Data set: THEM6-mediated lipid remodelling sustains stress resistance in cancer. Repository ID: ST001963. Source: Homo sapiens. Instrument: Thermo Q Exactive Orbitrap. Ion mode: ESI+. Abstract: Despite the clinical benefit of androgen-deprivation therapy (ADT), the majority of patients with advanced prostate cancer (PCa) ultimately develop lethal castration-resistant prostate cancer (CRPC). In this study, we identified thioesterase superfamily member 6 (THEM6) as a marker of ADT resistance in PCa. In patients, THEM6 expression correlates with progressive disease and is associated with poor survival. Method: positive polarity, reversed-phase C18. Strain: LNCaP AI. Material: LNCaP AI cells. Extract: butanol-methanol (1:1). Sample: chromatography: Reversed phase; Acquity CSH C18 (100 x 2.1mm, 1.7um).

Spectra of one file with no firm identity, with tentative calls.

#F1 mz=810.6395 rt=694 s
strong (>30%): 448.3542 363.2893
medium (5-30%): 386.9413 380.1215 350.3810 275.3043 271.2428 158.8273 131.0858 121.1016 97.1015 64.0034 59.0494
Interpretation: Ion formula probably C47H89NO7P+.
Peak assignments: 448.3542 C24H51NO4P+; 363.2893 C23H39O3+; 271.2428 C20H31+; 131.0858 C10H11+; 121.1016 C9H13+; 97.1015 C7H13+; 59.0494 C3H7O+

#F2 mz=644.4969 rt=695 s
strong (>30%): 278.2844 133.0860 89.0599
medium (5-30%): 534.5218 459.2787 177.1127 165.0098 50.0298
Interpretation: Ion formula probably C32H70NO11+. A better scan would help confirm this.
Peak assignments: 459.2787 C20H43O11+; 278.2844 C19H36N+; 177.1127 C8H17O4+; 133.0860 C6H13O3+; 89.0599 C4H9O2+

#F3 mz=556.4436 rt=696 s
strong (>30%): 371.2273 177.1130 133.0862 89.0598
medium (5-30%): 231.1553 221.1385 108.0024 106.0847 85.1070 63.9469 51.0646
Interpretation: [M+NH4]+ of C28H58O9; probably Octaethylene glycol monododecyl ether, CCCCCCCCCCCCOCCOCCOCCOCCOCCOCCOCCOCCO or a near isomer.
Peak assignments: 371.2273 C16H35O9+; 221.1385 C10H21O5+; 177.1130 C8H17O4+; 133.0862 C6H13O3+; 89.0598 C4H9O2+
Possible structures for C28H58O9 [M+NH4]+ (probability): Octaethylene glycol monododecyl ether, CCCCCCCCCCCCOCCOCCOCCOCCOCCOCCOCCOCCO, p=0.74; something else, p=0.26

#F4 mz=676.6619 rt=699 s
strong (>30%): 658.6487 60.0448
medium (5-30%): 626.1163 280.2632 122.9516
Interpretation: Likely formula C44H85NO3 ([M+H]+, ion C44H86NO3+).
Peak assignments: 658.6487 C44H84NO2+ (H2O lost); 280.2632 C18H34NO+; 60.0448 C2H6NO+

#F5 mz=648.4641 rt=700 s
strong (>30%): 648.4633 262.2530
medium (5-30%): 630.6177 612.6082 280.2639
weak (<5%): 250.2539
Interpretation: Ion formula probably C42H64O3P+. The selected precursor is its M+1 isotope peak.

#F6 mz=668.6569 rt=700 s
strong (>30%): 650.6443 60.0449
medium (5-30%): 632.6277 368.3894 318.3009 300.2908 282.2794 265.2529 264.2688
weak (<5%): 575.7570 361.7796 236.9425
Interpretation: A weak lead: Cer 42:0;O3, C42H85NO4, [M+H]+.
Peak assignments: 650.6443 C42H84NO3+ (H2O lost); 368.3894 C24H50NO+; 318.3009 C18H40NO3+; 300.2908 C18H38NO2+; 282.2794 C18H36NO+; 265.2529 C18H33O+; 264.2688 C18H34N+; 60.0449 C2H6NO+

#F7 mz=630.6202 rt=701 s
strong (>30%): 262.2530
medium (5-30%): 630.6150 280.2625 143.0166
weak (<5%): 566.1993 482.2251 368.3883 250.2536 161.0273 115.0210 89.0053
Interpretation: A weak lead: Cer 42:2;O2, C42H81NO3, [M+H-H2O]+. This ion alone may not settle the call.
Peak assignments: 630.6150 C42H80NO2+ (precursor); 262.2530 C18H32N+

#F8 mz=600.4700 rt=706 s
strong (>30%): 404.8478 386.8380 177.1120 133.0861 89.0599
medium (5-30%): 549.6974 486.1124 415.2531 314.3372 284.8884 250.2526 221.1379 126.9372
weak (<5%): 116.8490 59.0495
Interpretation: Composition C30H66NO10+; not identified further. Class: Organooxygen compounds.
Peak assignments: 415.2531 C18H39O10+; 250.2526 C17H32N+; 221.1379 C10H21O5+; 177.1120 C8H17O4+; 133.0861 C6H13O3+; 89.0599 C4H9O2+; 59.0495 C3H7O+

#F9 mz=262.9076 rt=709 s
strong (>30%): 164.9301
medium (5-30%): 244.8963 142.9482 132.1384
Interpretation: Likely inorganic or metal-containing ion.

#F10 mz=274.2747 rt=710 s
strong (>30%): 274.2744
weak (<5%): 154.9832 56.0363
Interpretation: Ion formula probably C16H36NO2+. A better scan would help confirm this.

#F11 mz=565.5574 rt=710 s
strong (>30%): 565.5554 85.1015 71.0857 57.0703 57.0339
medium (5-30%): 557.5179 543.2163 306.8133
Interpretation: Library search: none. Tentative formulas, best first: C37H73O3+ 0.84. Top candidate: [M+H]+ of C37H72O3. Assuming C37H73O3+: peaks explained: 85.1015 C6H13+, 71.0857 C5H11+, 57.0703 C4H9+, 57.0339 C3H5O+.

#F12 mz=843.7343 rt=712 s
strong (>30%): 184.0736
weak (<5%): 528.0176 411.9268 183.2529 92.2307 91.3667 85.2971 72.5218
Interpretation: Probably SM 44:1;O2, C49H99N2O6P, as [M+H]+.
Peak assignments: 184.0736 C5H15NO4P+

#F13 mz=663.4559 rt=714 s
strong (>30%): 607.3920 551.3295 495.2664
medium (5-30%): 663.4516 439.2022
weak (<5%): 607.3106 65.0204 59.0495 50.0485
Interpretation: [M+H]+ of C42H63O4P, probably Tris(2,4-di-tert-butylphenyl)phosphate, CC(C)(C)c1ccc(OP(=O)(Oc2ccc(C(C)(C)C)cc2C(C)(C)C)Oc2ccc(C(C)(C)C)cc2C(C)(C)C)c(C(C)(C)C)c1.
Peak assignments: 663.4516 C42H64O4P+ (precursor); 607.3920 C38H56O4P+ (C4H8 lost); 551.3295 C34H48O4P+; 495.2664 C30H40O4P+; 439.2022 C26H32O4P+
Possible structures for C42H63O4P [M+H]+ (probability): Tris(2,4-di-tert-butylphenyl)phosphate, CC(C)(C)c1ccc(OP(=O)(Oc2ccc(C(C)(C)C)cc2C(C)(C)C)Oc2ccc(C(C)(C)C)cc2C(C)(C)C)c(C(C)(C)C)c1, p=0.80; tris(3,5-ditert-butylphenyl) phosphate, CC(C)(C)c1cc(OP(=O)(Oc2cc(C(C)(C)C)cc(C(C)(C)C)c2)Oc2cc(C(C)(C)C)cc(C(C)(C)C)c2)cc(C(C)(C)C)c1, p=0.04; something else, p=0.16

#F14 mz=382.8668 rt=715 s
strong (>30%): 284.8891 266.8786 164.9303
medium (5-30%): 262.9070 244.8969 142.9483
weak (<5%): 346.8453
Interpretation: Likely inorganic or metal-containing ion.

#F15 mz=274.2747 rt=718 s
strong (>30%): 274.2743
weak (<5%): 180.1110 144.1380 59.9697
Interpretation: Composition C16H36NO2+; not identified further.

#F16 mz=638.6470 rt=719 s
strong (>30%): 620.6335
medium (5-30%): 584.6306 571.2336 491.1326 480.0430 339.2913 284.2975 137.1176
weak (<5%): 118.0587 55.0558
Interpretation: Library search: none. Tentative formulas, best first: C41H84NO3+ 0.90. Top candidate: [M+H]+ of C41H83NO3.

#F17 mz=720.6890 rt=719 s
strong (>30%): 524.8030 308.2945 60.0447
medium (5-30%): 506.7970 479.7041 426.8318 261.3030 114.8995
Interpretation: Ion formula probably C46H90NO4+.
Peak assignments: 308.2945 C20H38NO+; 60.0447 C2H6NO+

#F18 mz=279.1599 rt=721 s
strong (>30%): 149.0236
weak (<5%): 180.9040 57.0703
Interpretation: Likely formula C16H22O4 ([M+H]+, ion C16H23O4+). Class: Benzene and substituted derivatives.
Peak assignments: 149.0236 C8H5O3+
Possible structures for C16H22O4 [M+H]+ (probability): Dibutyl phthalate, CCCCOC(=O)c1ccccc1C(=O)OCCCC, p=0.47; Octyl hydrogen phthalate, CCCCCCCCOC(=O)c1ccccc1C(=O)O, p=0.09; Diisobutyl phthalate, CC(C)COC(=O)c1ccccc1C(=O)OCC(C)C, p=0.06; Butyl isobutyl phthalate, CCCCOC(=O)c1ccccc1C(=O)OCC(C)C, p=0.05; something else, p=0.33

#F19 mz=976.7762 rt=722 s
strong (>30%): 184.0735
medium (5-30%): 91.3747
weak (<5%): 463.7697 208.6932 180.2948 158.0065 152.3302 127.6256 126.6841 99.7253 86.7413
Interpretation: Probably PC 50:5, C58H106NO8P, as [M+H]+.
Peak assignments: 184.0735 C5H15NO4P+

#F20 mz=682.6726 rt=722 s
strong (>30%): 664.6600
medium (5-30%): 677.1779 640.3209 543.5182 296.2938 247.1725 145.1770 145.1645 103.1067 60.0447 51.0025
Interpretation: Likely formula C43H87NO4 ([M+H]+, ion C43H88NO4+).
Peak assignments: 664.6600 C43H86NO3+ (H2O lost); 60.0447 C2H6NO+

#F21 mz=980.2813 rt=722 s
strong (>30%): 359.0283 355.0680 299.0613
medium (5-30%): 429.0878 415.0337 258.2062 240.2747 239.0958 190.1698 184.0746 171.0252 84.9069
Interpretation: Likely siloxane background ion.

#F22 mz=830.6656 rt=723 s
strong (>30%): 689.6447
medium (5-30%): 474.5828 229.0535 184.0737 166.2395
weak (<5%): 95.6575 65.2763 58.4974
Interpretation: Composition C47H93NO8P+; not identified further.
Peak assignments: 689.6447 C45H85O4+; 184.0737 C5H15NO4P+

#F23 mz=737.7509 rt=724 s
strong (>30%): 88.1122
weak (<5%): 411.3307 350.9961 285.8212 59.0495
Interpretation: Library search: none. Tentative formulas, best first: C47H97N2O3+ 0.71. Top candidate: [M+H]+ of C47H96N2O3. Low-mass fragments fit 88.1122 C5H14N+.

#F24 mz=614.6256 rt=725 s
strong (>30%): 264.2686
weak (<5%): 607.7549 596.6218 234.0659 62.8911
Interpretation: A weak lead: Cer 42:1;O2, C42H83NO3, [M+H-2H2O]+. This ion alone may not settle the call.
Peak assignments: 264.2686 C18H34N+

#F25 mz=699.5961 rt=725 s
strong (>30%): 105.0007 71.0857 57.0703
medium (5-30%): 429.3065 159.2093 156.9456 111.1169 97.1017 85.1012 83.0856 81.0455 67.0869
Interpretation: Likely formula C42H82O5S ([M+H]+, ion C42H83O5S+).
Peak assignments: 111.1169 C8H15+; 105.0007 C3H5O2S+; 97.1017 C7H13+; 85.1012 C6H13+; 83.0856 C6H11+; 71.0857 C5H11+; 57.0703 C4H9+
Possible structures for C42H82O5S [M+H]+ (probability): octadecyl 3-(3-octadecoxy-3-oxopropyl)sulfinylpropanoate, CCCCCCCCCCCCCCCCCCOC(=O)CCS(=O)CCC(=O)OCCCCCCCCCCCCCCCCCC, p=0.30; CC(C)CCCCCCCCCCCCCCCOC(=O)CC[S+]([O-])CCC(=O)OCCCCCCCCCCCCCCCC(C)C (in silico), p=0.03; something else, p=0.67
